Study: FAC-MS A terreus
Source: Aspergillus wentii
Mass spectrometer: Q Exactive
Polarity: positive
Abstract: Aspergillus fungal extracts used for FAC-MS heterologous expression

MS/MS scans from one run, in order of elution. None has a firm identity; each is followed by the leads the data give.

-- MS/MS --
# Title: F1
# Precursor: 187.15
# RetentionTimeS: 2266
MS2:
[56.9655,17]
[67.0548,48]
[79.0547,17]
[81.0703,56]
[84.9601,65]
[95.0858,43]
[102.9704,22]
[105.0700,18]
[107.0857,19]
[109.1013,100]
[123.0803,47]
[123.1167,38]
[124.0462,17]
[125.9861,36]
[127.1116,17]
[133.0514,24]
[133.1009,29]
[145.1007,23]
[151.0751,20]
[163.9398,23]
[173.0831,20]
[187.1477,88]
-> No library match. No confident formula. Low-mass fragments fit 109.1013 C8H13+, 107.0857 C8H11+, 105.0700 C8H9+, 95.0858 C7H11+.

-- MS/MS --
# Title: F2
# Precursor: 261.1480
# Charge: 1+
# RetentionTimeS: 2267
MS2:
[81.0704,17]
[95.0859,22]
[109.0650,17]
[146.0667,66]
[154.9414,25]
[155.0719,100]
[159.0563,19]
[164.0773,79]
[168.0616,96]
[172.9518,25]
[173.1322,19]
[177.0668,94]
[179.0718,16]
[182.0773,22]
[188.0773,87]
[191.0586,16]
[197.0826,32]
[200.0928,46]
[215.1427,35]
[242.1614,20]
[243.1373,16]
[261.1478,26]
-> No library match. No confident formula. Low-mass fragments fit 173.1322 C13H17+, 109.0650 C7H9O+, 95.0859 C7H11+.

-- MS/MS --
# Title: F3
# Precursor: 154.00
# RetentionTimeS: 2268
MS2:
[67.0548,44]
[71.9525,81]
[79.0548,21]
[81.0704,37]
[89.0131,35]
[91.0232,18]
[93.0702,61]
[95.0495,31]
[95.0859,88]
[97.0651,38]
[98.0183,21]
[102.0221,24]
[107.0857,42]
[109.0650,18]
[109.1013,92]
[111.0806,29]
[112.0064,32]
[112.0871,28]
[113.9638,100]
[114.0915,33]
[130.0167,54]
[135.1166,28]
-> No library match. No confident formula.
